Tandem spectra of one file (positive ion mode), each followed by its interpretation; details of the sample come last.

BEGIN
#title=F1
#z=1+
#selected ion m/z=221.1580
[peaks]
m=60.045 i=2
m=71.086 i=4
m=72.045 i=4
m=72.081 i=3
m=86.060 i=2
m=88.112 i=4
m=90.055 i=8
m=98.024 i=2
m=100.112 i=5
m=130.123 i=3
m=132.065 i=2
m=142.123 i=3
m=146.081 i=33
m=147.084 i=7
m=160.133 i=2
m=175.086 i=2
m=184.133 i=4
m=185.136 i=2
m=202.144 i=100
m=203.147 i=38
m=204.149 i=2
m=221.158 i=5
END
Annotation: Ion C10H22NO4+, likely [M+H]+ of C10H21NO4; structure open. The selected precursor is its M+1 isotope peak. Confidence 0.88. RT 0.5 min.

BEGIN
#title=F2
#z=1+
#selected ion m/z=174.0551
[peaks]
m=57.071 i=4
m=71.050 i=3
m=71.880 i=2
m=72.081 i=5
m=84.007 i=2
m=84.930 i=2
m=113.039 i=2
m=129.091 i=11
m=135.968 i=2
m=146.060 i=100 C9H8NO+ (CO lost)
m=147.063 i=8
m=148.977 i=6
m=174.055 i=58 precursor
END
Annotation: Ion C10H8NO2+, likely [M+H]+ of C10H7NO2; structure open. A better scan would help confirm this. Confidence 0.80. RT 1.0 min.
Structure candidates for C10H7NO2 [M+H]+, most likely first: 2-quinolinecarboxylic acid, O=C(O)c1ccc2ccccc2n1 46%; none of these 54%

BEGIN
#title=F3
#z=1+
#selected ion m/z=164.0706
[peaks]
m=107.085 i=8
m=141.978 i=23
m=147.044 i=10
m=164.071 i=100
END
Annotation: The ion is C9H10NO2+. RT 1.2 min.

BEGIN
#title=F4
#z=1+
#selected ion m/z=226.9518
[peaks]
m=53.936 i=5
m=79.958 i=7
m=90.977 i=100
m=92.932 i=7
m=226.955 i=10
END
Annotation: Reads as inorganic or metal-containing ion. Confidence 0.65. RT 1.3 min.

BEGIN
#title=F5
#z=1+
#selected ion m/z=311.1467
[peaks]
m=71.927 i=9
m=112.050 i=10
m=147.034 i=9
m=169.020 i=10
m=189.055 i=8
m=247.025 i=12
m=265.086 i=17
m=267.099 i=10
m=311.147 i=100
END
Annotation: Tentative composition C14H24NaO6+. A better scan would help confirm this. RT 2.7 min.

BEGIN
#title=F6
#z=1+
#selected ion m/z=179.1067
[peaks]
m=56.965 i=2
m=65.883 i=1
m=67.055 i=2
m=79.055 i=2
m=90.974 i=1
m=91.054 i=21 C7H7+ (C4H8O2 lost)
m=93.070 i=3
m=95.086 i=1
m=105.070 i=6 C8H9+ (C3H6O2 lost)
m=107.086 i=3
m=117.070 i=6 C9H9+ (C2H6O2 lost)
m=119.050 i=2
m=119.086 i=100 C9H11+ (C2H4O2 lost)
m=120.089 i=6
m=123.081 i=1
m=133.101 i=32 C10H13+ (CH2O2 lost)
m=134.105 i=2
m=135.081 i=1
m=135.116 i=1
m=137.096 i=13 C9H13O+ (C2H2O lost)
m=161.096 i=15 C11H13O+ (H2O lost)
m=179.107 i=28 precursor
END
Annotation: Ion C11H15O2+, likely [M+H]+ of C11H14O2; structure open. Confidence 0.79. RT 2.7 min.

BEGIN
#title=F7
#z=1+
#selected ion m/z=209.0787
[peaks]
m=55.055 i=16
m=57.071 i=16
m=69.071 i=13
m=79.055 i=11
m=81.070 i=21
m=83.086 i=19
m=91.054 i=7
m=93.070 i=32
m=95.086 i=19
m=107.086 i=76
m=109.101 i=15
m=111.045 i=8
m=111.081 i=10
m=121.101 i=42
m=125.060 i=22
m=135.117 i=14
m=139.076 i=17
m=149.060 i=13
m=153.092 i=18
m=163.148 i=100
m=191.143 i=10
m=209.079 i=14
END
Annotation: By mass alone: 139.076 C8H11O2+, 125.060 C7H9O2+, 111.081 C7H11O+, 109.101 C8H13+, 107.086 C8H11+, 95.086 C7H11+, 93.070 C7H9+, 83.086 C6H11+, 81.070 C6H9+, 79.055 C6H7+. RT 2.8 min.

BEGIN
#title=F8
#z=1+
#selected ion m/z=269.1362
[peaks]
m=107.049 i=14 C7H7O+
m=123.044 i=21 C7H7O2+
m=137.060 i=5 C8H9O2+
m=145.064 i=6
m=152.064 i=6
m=159.080 i=8 C11H11O+
m=183.857 i=5
m=218.936 i=5
m=245.071 i=11
m=269.137 i=100 precursor
END
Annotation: Tentative composition C12H22NaO5+. This ion alone may not settle the call. Confidence 0.67. RT 3.1 min.

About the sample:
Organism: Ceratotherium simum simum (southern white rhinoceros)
Mass spectrometer: Q Exactive
Preparation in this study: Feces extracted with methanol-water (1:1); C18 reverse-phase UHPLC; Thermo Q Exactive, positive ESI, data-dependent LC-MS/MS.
Sample: sex: female; latitude and longitude as deposited: 32.88 N, 117.23 W; method: C18 reverse phase, positive ESI, Q Exactive; extract: methanol-water (1:1); setting: zoo; material: feces; health: healthy
Study: SD Zoo - Rhino fecal samples 2019
Tags: Rhino, fecal
Accession: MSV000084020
